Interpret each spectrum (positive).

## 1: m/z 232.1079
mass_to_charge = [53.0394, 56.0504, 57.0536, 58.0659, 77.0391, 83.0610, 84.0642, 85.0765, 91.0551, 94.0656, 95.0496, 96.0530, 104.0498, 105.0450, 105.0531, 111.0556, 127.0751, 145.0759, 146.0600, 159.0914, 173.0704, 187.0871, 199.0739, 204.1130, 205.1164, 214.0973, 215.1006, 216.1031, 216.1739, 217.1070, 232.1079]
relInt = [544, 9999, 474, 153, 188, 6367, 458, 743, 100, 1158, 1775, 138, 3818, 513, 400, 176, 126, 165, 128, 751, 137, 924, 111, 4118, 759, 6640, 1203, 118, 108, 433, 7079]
label = ["C4H5+", "C3H6N+", "", "", "", "C4H7N2+", "", "C4H9N2+", "", "C6H8N+", "C6H7O+", "", "C7H6N+", "C6H5N2+", "", "", "", "", "", "C10H11N2+", "", "C11H11N2O+", "", "C11H14N3O+", "", "C12H12N3O+", "", "", "", "", "C12H14N3O2+ (precursor)"]
Result: [M+H]+ of C12H13N3O2, probably 4-Formylaminoantipyrine, Cc1c(NC=O)c(=O)n(-c2ccccc2)n1C. Class: Azoles. It comes off at 2.5 min.
Candidates for C12H13N3O2 [M+H]+, with the chance of each: 4-Formylaminoantipyrine, Cc1c(NC=O)c(=O)n(-c2ccccc2)n1C, p=0.82 | not listed, p=0.18

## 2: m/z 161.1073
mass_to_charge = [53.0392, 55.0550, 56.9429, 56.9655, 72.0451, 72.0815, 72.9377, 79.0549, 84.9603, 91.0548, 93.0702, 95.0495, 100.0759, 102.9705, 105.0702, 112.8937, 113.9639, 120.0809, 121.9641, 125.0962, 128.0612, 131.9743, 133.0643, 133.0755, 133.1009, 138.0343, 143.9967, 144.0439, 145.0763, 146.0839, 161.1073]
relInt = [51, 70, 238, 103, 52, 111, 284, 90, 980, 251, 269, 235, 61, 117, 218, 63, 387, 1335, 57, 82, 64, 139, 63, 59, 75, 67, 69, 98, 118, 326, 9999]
label = ["", "C4H7+", "", "", "", "C4H10N+", "", "C6H7+", "", "C7H7+", "C7H9+", "", "", "", "C8H9+", "", "", "C8H10N+", "", "", "", "", "", "C8H9N2+", "", "", "", "", "C9H9N2+", "C9H10N2+•", "C10H13N2+ (precursor)"]
Result: Tentative composition C10H13N2+. The call may need more than this one scan. It comes off at 2.5 min.

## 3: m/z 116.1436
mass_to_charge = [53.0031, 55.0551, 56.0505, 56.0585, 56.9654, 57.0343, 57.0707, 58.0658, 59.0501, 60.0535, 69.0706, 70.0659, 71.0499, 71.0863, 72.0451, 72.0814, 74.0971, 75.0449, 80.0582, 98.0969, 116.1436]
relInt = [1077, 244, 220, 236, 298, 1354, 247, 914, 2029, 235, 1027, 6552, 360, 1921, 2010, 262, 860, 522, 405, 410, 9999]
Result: Tentative composition C7H18N+. The call may need more than this one scan. It comes off at 2.5 min.

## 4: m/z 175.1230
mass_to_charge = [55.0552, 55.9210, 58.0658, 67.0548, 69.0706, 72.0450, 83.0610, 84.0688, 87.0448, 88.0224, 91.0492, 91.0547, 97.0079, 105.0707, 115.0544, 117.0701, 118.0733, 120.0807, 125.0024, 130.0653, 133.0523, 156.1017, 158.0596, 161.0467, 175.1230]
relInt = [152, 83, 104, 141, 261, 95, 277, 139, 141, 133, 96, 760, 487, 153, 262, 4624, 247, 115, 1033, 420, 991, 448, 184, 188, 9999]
label = ["", "", "", "", "C5H9+", "", "C4H7N2+", "", "", "", "", "C7H7+", "", "", "C9H7+", "C9H9+", "", "", "", "C9H8N+", "", "", "", "", "C11H15N2+ (precursor)"]
Result: Tentative composition C11H15N2+. It comes off at 2.5 min.

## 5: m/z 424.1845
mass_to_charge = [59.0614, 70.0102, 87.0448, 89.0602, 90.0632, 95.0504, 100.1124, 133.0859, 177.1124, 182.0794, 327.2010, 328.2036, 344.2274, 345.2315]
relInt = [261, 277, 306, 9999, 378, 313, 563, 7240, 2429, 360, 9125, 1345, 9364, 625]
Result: [M+NH4]+ of C14H30O11S; best candidate, uncertain: O=S(=O)(O)OCCOCCOCCOCCOCCOCCOCCO. It comes off at 2.5 min.

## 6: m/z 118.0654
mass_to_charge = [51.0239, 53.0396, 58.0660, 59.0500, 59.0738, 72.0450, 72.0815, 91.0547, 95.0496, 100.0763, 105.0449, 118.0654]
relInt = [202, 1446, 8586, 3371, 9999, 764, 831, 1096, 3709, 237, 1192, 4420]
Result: Composition C8H8N+; not identified further. It comes off at 2.6 min.

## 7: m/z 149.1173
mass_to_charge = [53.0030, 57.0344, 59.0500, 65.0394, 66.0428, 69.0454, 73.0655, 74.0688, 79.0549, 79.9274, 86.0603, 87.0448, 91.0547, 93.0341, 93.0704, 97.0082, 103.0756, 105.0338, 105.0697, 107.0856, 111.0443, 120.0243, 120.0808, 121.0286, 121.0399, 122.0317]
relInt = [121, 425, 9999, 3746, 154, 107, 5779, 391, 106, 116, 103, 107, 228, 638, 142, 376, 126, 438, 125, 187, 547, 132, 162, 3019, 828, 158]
label = ["", "C3H5O+", "C3H7O+", "C5H5+", "", "", "C4H9O+", "", "", "", "", "", "", "", "", "", "", "", "", "", "", "", "", "", "", ""]
Result: C7H17O3+; most likely C7H16O3 as [M+H]+. No structure assigned. Class: Organooxygen compounds. This scan alone may not settle the call. It comes off at 2.6 min.

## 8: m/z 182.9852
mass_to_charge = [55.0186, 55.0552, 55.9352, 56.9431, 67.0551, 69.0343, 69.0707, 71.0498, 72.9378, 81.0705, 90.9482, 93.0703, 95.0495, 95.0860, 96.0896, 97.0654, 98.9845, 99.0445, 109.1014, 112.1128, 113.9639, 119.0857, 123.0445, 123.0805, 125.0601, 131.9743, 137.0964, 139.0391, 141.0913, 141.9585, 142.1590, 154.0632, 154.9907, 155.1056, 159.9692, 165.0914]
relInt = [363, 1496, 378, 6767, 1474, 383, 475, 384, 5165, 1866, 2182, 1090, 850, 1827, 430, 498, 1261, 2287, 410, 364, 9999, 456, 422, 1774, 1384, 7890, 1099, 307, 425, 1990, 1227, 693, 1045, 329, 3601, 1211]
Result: Losses from the precursor: CO to 154.9907. It comes off at 2.6 min.

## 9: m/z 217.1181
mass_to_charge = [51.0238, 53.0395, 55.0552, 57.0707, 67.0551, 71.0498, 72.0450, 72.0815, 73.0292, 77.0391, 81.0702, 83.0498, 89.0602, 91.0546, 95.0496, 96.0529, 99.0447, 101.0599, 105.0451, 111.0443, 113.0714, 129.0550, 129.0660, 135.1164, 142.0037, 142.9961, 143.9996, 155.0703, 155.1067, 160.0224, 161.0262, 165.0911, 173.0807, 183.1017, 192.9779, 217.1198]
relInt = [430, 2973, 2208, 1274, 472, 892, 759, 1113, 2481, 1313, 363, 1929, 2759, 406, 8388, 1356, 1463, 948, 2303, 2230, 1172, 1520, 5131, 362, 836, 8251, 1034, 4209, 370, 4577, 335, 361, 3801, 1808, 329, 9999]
label = ["C4H3+", "C4H5+", "C4H7+", "C4H9+", "C5H7+", "C4H7O+", "C3H6NO+", "C4H10N+", "C3H5O2+", "C6H5+", "C6H9+", "C5H7O+", "C4H9O2+", "C7H7+", "C6H7O+", "", "C5H7O2+", "C5H9O2+", "C6H5N2+", "C6H7O2+", "C5H9N2O+", "C6H9O3+", "C5H9N2O2+", "", "", "", "", "C8H11O3+", "", "", "", "", "C8H13O4+", "", "", "C9H17N2O4+ (precursor)"]
Result: Tentative composition C9H17N2O4+. The call may need more than this one scan. It comes off at 2.6 min.

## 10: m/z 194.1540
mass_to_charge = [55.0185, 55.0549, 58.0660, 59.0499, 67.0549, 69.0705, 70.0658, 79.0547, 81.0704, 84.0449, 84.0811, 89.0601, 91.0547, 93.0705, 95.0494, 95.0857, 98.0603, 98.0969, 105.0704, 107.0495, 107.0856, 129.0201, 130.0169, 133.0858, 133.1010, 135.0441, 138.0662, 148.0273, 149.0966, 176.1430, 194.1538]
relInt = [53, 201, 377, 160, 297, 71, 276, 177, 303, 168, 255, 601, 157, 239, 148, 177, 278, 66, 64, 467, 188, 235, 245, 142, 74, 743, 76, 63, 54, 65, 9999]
label = ["C3H3O+", "C4H7+", "C3H8N+", "C3H7O+", "C5H7+", "C5H9+", "C4H8N+", "C6H7+", "C6H9+", "C4H6NO+", "C5H10N+", "", "C7H7+", "C7H9+", "C6H7O+", "C7H11+", "C5H8NO+", "C6H12N+", "C8H9+", "C7H7O+", "C8H11+", "", "", "", "C10H13+", "", "", "", "C10H13O+", "C12H18N+", "C12H20NO+ (precursor)"]
Result: Tentative composition C12H20NO+. The call may need more than this one scan. It comes off at 2.6 min.
Candidates for C12H19NO [M+H]+, with the chance of each: 1-azatricyclo[7.3.1.05,13]tridecan-2-one, O=C1CCC2CCCC3CCCN1C32, p=0.12 | not listed, p=0.88

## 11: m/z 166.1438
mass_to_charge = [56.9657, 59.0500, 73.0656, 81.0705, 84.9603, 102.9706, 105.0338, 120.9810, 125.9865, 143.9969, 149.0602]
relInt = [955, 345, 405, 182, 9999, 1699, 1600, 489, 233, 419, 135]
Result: C7H20NO3+; most likely C7H16O3 as [M+NH4]+. No structure assigned. Some main peaks are unassigned, so the spectrum may be mixed. It comes off at 2.6 min.

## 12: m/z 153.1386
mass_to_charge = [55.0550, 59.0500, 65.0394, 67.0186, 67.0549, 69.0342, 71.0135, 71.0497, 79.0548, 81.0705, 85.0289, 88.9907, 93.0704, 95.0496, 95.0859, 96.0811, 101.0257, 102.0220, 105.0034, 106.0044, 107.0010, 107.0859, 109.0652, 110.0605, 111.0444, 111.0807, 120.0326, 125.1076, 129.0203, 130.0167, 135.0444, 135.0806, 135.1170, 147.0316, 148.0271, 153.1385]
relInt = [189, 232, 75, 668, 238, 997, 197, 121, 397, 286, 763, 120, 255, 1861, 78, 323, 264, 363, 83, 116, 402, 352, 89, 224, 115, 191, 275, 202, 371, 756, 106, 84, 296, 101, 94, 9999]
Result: Tentative composition C9H17N2+. It comes off at 2.7 min.

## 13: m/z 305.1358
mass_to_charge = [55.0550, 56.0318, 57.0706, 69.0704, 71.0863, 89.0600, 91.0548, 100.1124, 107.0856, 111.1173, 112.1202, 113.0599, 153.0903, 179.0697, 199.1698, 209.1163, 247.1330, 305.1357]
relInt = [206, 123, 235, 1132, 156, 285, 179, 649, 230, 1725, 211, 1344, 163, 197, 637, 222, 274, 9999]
label = ["C4H7+", "", "C4H9+", "C5H9+", "C5H11+", "C4H9O2+", "C7H7+", "", "C8H11+", "C8H15+", "", "C6H9O2+", "", "C10H11O3+", "", "C10H18NaO3+", "C15H19O3+", "C15H22NaO5+ (precursor)"]
Result: C15H22NaO5+; most likely C15H22O5 as [M+Na]+. No structure assigned. It comes off at 2.7 min.
Candidates for C15H22O5 [M+Na]+, with the chance of each: artemisinin, CC1CCC2C(C)C(=O)OC3OC4(C)CCC1C32OO4, p=0.23 | 4-(2,7-dihydroxy-6-methylheptan-2-yl)-3-hydroxybenzoic acid, CC(CO)CCCC(C)(O)c1ccc(C(=O)O)cc1O, p=0.03 | not listed, p=0.74

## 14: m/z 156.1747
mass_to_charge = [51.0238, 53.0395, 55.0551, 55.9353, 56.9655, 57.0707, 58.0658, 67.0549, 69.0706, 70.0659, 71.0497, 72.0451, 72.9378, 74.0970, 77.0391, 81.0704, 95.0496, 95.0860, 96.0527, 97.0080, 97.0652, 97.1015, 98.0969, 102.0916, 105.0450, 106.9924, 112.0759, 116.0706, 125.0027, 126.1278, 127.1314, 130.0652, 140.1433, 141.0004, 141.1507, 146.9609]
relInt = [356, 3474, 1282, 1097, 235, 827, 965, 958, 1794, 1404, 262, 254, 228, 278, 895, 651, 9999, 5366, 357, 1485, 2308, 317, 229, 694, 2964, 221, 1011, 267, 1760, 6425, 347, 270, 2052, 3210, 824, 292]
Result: Tentative composition C10H22N+. Some main peaks are unassigned, so the spectrum may be mixed. It comes off at 2.8 min.

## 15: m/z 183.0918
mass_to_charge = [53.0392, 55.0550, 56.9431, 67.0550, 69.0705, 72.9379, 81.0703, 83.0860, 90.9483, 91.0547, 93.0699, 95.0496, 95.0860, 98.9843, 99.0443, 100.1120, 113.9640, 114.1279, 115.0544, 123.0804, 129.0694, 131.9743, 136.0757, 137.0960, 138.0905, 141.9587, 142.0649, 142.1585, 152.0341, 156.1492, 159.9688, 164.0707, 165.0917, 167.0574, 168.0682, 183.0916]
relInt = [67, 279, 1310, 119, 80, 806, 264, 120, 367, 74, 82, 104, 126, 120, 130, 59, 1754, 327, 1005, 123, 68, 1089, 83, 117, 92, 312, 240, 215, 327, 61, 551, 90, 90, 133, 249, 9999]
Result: Tentative composition C12H11N2+. The call may need more than this one scan. It comes off at 2.8 min.

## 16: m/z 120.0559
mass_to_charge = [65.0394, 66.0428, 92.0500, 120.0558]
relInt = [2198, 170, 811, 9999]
label = ["C5H5+", "", "", "C6H6N3+ (precursor)"]
Result: [M+H]+ of C6H5N3, probably Benzotriazole, c1ccc2n[nH]nc2c1. It comes off at 2.8 min.
Candidates for C6H5N3 [M+H]+, with the chance of each: Benzotriazole, c1ccc2n[nH]nc2c1, p=0.71 | not listed, p=0.29

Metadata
Organism listed for the study: Water
Method: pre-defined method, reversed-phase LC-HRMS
Material: river water passive sampler extract
MassIVE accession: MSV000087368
